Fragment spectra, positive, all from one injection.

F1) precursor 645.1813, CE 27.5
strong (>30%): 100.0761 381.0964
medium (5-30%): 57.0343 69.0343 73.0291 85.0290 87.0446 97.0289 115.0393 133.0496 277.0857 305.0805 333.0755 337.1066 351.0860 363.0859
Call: [M+H]+ of C31H32O15; a weak lead is Procumbenoside A, COc1cc2c(OC3OCC(O)(CO)C3OC3OCC(O)C(O)C3O)c3c(c(-c4ccc5c(c4)OCO5)c2cc1OC)C(=O)OC3 or something close to it. Likely class: Lignan glycosides. (p = 0.52).
Peaks:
57.0343 = C3H5O+
69.0343 = C4H5O+
73.0291 = C3H5O2+
85.0290 = C4H5O2+
87.0446 = C4H7O2+
97.0289 = C5H5O2+
115.0393 = C5H7O3+
133.0496 = C5H9O4+
277.0857 = C18H13O3+
305.0805 = C19H13O4+
333.0755 = C20H13O5+
337.1066 = C20H17O5+
351.0860 = C20H15O6+
363.0859 = C21H15O6+
381.0964 = C21H17O7+
Structure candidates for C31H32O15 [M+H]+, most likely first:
Procumbenoside A, COc1cc2c(OC3OCC(O)(CO)C3OC3OCC(O)C(O)C3O)c3c(c(-c4ccc5c(c4)OCO5)c2cc1OC)C(=O)OC3, p=14%
other, p=86%

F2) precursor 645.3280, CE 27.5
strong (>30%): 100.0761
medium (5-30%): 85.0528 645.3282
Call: Likely formula C36H44N4O7 ([M+H]+, ion C36H45N4O7+). (p = 0.74).
Peaks:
100.0761 = C5H10NO+
645.3282 = precursor
Structure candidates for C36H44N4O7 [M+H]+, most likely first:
CC(CO)N1CC(C(=O)O)C(CN(C)Cc2ccc(-c3ccccc3)cc2)Oc2ccc(NC(=O)CCN3CCOCC3)cc2C1=O (in silico), p=17%
other, p=83%

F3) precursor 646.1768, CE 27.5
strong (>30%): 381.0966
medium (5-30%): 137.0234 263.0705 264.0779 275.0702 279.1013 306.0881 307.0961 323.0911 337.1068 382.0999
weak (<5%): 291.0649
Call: Ion formula probably C30H32NO15+. (p = 0.59).
Peaks:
137.0234 = C7H5O3+
263.0705 = C17H11O3+
275.0702 = C18H11O3+
279.1013 = C18H15O3+
291.0649 = C18H11O4+
307.0961 = C19H15O4+
323.0911 = C19H15O5+
337.1068 = C20H17O5+
381.0966 = C21H17O7+

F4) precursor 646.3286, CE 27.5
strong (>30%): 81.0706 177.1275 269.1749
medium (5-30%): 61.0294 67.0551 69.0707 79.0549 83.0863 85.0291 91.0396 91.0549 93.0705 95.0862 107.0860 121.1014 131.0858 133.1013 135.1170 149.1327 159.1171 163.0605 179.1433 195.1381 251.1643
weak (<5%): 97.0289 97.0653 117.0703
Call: Fragments with one fitting formula: 163.0605 C6H11O5+, 159.1171 C12H15+, 149.1327 C11H17+, 135.1170 C10H15+, 133.1013 C10H13+, 131.0858 C10H11+, 121.1014 C9H13+, 107.0860 C8H11+, 93.0705 C7H9+. No formula scored well. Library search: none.

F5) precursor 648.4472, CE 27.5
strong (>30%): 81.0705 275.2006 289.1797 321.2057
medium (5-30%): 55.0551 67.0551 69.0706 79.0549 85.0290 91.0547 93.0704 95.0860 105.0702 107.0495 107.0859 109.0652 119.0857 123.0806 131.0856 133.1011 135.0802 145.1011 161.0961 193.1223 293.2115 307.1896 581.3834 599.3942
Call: Ion formula probably C37H62NO8+. (p = 0.83).
Peaks:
55.0551 = C4H7+
67.0551 = C5H7+
69.0706 = C5H9+
79.0549 = C6H7+
81.0705 = C6H9+
85.0290 = C4H5O2+
91.0547 = C7H7+
93.0704 = C7H9+
95.0860 = C7H11+
105.0702 = C8H9+
107.0495 = C7H7O+
107.0859 = C8H11+
109.0652 = C7H9O+
119.0857 = C9H11+
123.0806 = C8H11O+
131.0856 = C10H11+
133.1011 = C10H13+
135.0802 = C9H11O+
145.1011 = C11H13+
161.0961 = C11H13O+
193.1223 = C12H17O2+
275.2006 = C18H27O2+
289.1797 = C18H25O3+
293.2115 = C18H29O3+
321.2057 = C19H29O4+
581.3834 = C36H53O6+ (CH9NO2 lost)
599.3942 = C36H55O7+ (CH7NO lost)

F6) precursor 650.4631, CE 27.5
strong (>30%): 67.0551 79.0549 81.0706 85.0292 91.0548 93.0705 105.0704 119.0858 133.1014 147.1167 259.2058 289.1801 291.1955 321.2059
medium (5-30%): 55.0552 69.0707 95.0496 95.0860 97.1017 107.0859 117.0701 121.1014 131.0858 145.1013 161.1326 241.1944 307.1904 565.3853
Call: Ion formula probably C37H64NO8+. (p = 0.86).
Peaks:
55.0552 = C4H7+
67.0551 = C5H7+
69.0707 = C5H9+
79.0549 = C6H7+
81.0706 = C6H9+
85.0292 = C4H5O2+
91.0548 = C7H7+
93.0705 = C7H9+
95.0496 = C6H7O+
95.0860 = C7H11+
97.1017 = C7H13+
105.0704 = C8H9+
107.0859 = C8H11+
117.0701 = C9H9+
119.0858 = C9H11+
121.1014 = C9H13+
131.0858 = C10H11+
133.1014 = C10H13+
145.1013 = C11H13+
147.1167 = C11H15+
161.1326 = C12H17+
259.2058 = C18H27O+
289.1801 = C18H25O3+
291.1955 = C18H27O3+
307.1904 = C18H27O4+
321.2059 = C19H29O4+

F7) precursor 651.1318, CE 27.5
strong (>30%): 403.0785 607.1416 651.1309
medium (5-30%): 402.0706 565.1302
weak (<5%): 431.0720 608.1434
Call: Ion formula probably C30H28NaO15+. (p = 0.90).
Peaks:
402.0706 = C21H15NaO7+•
403.0785 = C21H16NaO7+
607.1416 = C29H28NaO13+ (CO2 lost)
651.1309 = precursor

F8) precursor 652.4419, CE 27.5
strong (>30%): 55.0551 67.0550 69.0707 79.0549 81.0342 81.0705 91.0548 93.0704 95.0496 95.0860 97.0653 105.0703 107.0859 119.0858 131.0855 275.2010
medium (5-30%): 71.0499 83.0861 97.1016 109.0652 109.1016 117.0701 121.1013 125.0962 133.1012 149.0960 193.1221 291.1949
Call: Likely formula C36H58O9 ([M+NH4]+, ion C36H62NO9+). (p = 0.80).
Peaks:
55.0551 = C4H7+
67.0550 = C5H7+
69.0707 = C5H9+
71.0499 = C4H7O+
79.0549 = C6H7+
81.0342 = C5H5O+
81.0705 = C6H9+
83.0861 = C6H11+
91.0548 = C7H7+
93.0704 = C7H9+
95.0496 = C6H7O+
95.0860 = C7H11+
97.0653 = C6H9O+
97.1016 = C7H13+
105.0703 = C8H9+
107.0859 = C8H11+
109.0652 = C7H9O+
109.1016 = C8H13+
117.0701 = C9H9+
119.0858 = C9H11+
121.1013 = C9H13+
125.0962 = C8H13O+
131.0855 = C10H11+
133.1012 = C10H13+
149.0960 = C10H13O+
193.1221 = C12H17O2+
275.2010 = C18H27O2+
291.1949 = C18H27O3+

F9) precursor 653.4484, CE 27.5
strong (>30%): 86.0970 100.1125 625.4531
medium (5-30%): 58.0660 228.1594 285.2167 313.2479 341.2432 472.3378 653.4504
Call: [M+H]+ of C34H60N4O8; a weak lead is Sporidesmolide II, CCC(C)C1N=C(O)C(C(C)C)OC(=O)C(CC(C)C)N(C)C(=O)C(C(C)C)N=C(O)C(C(C)C)OC(=O)C(CC(C)C)N=C1O or something close to it. Likely class: Peptidomimetics. (p = 0.61).
Peaks:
58.0660 = C3H8N+
86.0970 = C5H12N+
100.1125 = C6H14N+
228.1594 = C12H22NO3+
285.2167 = C15H29N2O3+
341.2432 = C18H33N2O4+
472.3378 = C24H46N3O6+
625.4531 = C33H61N4O7+ (CO lost)
653.4504 = precursor
Structure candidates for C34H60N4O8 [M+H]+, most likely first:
Sporidesmolide II, CCC(C)C1N=C(O)C(C(C)C)OC(=O)C(CC(C)C)N(C)C(=O)C(C(C)C)N=C(O)C(C(C)C)OC(=O)C(CC(C)C)N=C1O, p=61%
CC(C)CC1NC(=O)C(C(C)C)NC(=O)C(C(C)C)OC(=O)C(CC(C)C)N(C)C(=O)C(C(C)C)NC(=O)C(CC(C)C)OC1=O, p=8%
other, p=31%

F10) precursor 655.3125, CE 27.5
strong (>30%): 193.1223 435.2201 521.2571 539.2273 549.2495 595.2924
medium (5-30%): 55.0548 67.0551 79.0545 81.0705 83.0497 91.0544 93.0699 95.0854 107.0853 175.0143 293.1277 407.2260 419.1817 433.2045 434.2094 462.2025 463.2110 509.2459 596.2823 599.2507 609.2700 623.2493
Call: Ion formula probably C37H43N4O7+. (p = 0.83).
Peaks:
55.0548 = C4H7+
67.0551 = C5H7+
79.0545 = C6H7+
81.0705 = C6H9+
83.0497 = C5H7O+
91.0544 = C7H7+
93.0699 = C7H9+
95.0854 = C7H11+
107.0853 = C8H11+
193.1223 = C12H17O2+
407.2260 = C29H29NO+•
419.1817 = C21H27N2O7+
433.2045 = C30H27NO2+•
435.2201 = C30H29NO2+•
462.2025 = C26H28N3O5+
509.2459 = C35H31N3O+•
521.2571 = C34H35NO4+•
549.2495 = C33H33N4O4+
595.2924 = C35H39N4O5+ (C2H4O2 lost)
599.2507 = C33H35N4O7+ (C4H8 lost)
609.2700 = C35H37N4O6+ (C2H6O lost)

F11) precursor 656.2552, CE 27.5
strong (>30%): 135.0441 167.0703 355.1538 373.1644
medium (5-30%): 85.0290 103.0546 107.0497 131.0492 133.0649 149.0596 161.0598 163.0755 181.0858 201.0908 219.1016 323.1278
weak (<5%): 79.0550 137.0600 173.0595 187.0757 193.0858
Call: Ion formula probably C30H42NO15+. (p = 0.82).
Peaks:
79.0550 = C6H7+
85.0290 = C4H5O2+
103.0546 = C8H7+
107.0497 = C7H7O+
131.0492 = C9H7O+
133.0649 = C9H9O+
135.0441 = C8H7O2+
137.0600 = C8H9O2+
149.0596 = C9H9O2+
161.0598 = C10H9O2+
163.0755 = C10H11O2+
167.0703 = C9H11O3+
173.0595 = C11H9O2+
181.0858 = C10H13O3+
187.0757 = C12H11O2+
193.0858 = C11H13O3+
201.0908 = C13H13O2+
219.1016 = C13H15O3+
323.1278 = C20H19O4+
355.1538 = C21H23O5+
373.1644 = C21H25O6+

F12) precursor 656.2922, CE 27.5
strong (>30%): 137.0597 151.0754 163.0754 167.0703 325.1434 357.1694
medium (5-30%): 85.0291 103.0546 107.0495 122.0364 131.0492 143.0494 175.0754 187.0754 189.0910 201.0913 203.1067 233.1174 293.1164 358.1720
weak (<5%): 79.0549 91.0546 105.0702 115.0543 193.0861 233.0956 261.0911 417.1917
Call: Ion formula probably C31H46NO14+. (p = 0.61).
Peaks:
79.0549 = C6H7+
85.0291 = C4H5O2+
91.0546 = C7H7+
103.0546 = C8H7+
105.0702 = C8H9+
107.0495 = C7H7O+
115.0543 = C9H7+
131.0492 = C9H7O+
137.0597 = C8H9O2+
143.0494 = C10H7O+
151.0754 = C9H11O2+
163.0754 = C10H11O2+
167.0703 = C9H11O3+
175.0754 = C11H11O2+
187.0754 = C12H11O2+
189.0910 = C12H13O2+
193.0861 = C11H13O3+
201.0913 = C13H13O2+
203.1067 = C13H15O2+
233.0956 = C17H13O+
233.1174 = C14H17O3+
261.0911 = C18H13O2+
325.1434 = C20H21O4+
357.1694 = C21H25O5+
417.1917 = C23H29O7+

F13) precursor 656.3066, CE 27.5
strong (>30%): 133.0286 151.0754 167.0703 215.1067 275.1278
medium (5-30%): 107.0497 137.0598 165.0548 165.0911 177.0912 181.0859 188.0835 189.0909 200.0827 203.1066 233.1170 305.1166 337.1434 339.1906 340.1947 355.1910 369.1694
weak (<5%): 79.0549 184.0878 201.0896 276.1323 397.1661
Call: Fragments with one fitting formula: 137.0598 C8H9O2+, 107.0497 C7H7O+. No formula scored well. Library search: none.

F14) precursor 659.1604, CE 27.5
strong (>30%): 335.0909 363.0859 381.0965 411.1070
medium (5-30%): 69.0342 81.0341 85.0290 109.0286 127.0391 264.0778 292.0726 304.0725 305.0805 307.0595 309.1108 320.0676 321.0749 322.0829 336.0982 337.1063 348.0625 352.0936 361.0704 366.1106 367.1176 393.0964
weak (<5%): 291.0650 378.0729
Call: Likely formula C31H30O16 ([M+H]+, ion C31H31O16+). (p = 0.75).
Peaks:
69.0342 = C4H5O+
81.0341 = C5H5O+
85.0290 = C4H5O2+
109.0286 = C6H5O2+
127.0391 = C6H7O3+
291.0650 = C18H11O4+
305.0805 = C19H13O4+
307.0595 = C18H11O5+
320.0676 = C19H12O5+•
335.0909 = C20H15O5+
348.0625 = C20H12O6+•
352.0936 = C20H16O6+•
361.0704 = C21H13O6+
363.0859 = C21H15O6+
367.1176 = C21H19O6+
381.0965 = C21H17O7+
393.0964 = C22H17O7+
411.1070 = C22H19O8+

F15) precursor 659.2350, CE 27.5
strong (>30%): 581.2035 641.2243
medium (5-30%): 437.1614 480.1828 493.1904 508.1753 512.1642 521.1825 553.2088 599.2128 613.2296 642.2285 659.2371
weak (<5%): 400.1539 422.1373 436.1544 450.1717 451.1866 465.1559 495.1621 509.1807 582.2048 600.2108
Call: [M+H]+ of C34H34N4O10, probably Cc1c(CCC(=O)O)c2cc3[nH]c(cc4nc(cc5nc(cc1[nH]2)C(=O)C5(C)CC(=O)O)C(=O)C4(C)CC(=O)O)c(C)c3CCC(=O)O. Likely class: Tetrapyrroles and derivatives. (p = 0.73).
Peaks:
400.1539 = C25H22NO4+
436.1544 = C28H22NO4+
437.1614 = C26H21N4O3+
450.1717 = C29H24NO4+
451.1866 = C25H27N2O6+
508.1753 = C31H26NO6+
509.1807 = C28H29O9+
581.2035 = C32H29N4O7+ (C2H6O3 lost)
599.2128 = C32H31N4O8+ (C2H4O2 lost)
613.2296 = C33H33N4O8+ (CH2O2 lost)
641.2243 = C34H33N4O9+ (H2O lost)
659.2371 = precursor
Structure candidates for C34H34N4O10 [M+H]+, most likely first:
Cc1c(CCC(=O)O)c2cc3[nH]c(cc4nc(cc5nc(cc1[nH]2)C(=O)C5(C)CC(=O)O)C(=O)C4(C)CC(=O)O)c(C)c3CCC(=O)O, p=73%
other, p=27%

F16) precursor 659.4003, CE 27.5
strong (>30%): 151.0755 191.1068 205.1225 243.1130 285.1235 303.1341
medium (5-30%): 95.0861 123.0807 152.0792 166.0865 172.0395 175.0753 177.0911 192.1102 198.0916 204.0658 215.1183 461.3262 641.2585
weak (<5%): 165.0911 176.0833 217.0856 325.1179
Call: Fragments with one fitting formula: 166.0865 C9H12NO2+, 151.0755 C9H11O2+, 123.0807 C8H11O+, 95.0861 C7H11+. No formula scored well. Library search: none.

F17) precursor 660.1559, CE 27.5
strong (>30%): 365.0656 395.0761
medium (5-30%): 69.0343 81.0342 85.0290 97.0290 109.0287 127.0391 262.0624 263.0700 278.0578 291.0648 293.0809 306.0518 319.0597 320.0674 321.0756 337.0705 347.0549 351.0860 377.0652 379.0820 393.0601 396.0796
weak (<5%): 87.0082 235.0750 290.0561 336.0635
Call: Ion formula probably C30H30NO16+. (p = 0.78).
Peaks:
69.0343 = C4H5O+
81.0342 = C5H5O+
85.0290 = C4H5O2+
87.0082 = C3H3O3+
97.0290 = C5H5O2+
109.0287 = C6H5O2+
127.0391 = C6H7O3+
235.0750 = C16H11O2+
263.0700 = C17H11O3+
291.0648 = C18H11O4+
293.0809 = C18H13O4+
319.0597 = C19H11O5+
321.0756 = C19H13O5+
337.0705 = C19H13O6+
347.0549 = C20H11O6+
351.0860 = C20H15O6+
365.0656 = C20H13O7+
377.0652 = C21H13O7+
379.0820 = C21H15O7+
393.0601 = C21H13O8+
395.0761 = C21H15O8+

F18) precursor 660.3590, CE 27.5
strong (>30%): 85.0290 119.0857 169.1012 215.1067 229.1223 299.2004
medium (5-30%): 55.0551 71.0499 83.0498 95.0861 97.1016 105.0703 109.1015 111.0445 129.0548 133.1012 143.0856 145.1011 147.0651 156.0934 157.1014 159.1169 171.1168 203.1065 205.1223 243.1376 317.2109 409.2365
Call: Likely formula C32H50O13 ([M+NH4]+, ion C32H54NO13+). (p = 0.76).
Peaks:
55.0551 = C4H7+
71.0499 = C4H7O+
83.0498 = C5H7O+
85.0290 = C4H5O2+
95.0861 = C7H11+
97.1016 = C7H13+
105.0703 = C8H9+
109.1015 = C8H13+
111.0445 = C6H7O2+
119.0857 = C9H11+
129.0548 = C6H9O3+
133.1012 = C10H13+
143.0856 = C11H11+
145.1011 = C11H13+
147.0651 = C6H11O4+
156.0934 = C12H12+•
157.1014 = C12H13+
159.1169 = C12H15+
169.1012 = C13H13+
171.1168 = C13H15+
203.1065 = C13H15O2+
205.1223 = C13H17O2+
215.1067 = C14H15O2+
229.1223 = C15H17O2+
243.1376 = C16H19O2+
299.2004 = C20H27O2+
317.2109 = C20H29O3+

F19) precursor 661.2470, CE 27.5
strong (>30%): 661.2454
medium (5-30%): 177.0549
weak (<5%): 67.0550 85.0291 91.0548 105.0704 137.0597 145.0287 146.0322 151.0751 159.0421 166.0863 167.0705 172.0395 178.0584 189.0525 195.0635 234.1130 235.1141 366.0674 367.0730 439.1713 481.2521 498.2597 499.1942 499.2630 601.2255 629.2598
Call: Precursor loses C2H4O2 to 601.2255, C6H10O5 to 499.1942. Fragments with one fitting formula: 167.0705 C9H11O3+, 105.0704 C8H9+, 91.0548 C7H7+. No formula scored well. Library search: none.

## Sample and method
Study organism: Rostellularia procumbens
Instrument: Q Exactive
Study: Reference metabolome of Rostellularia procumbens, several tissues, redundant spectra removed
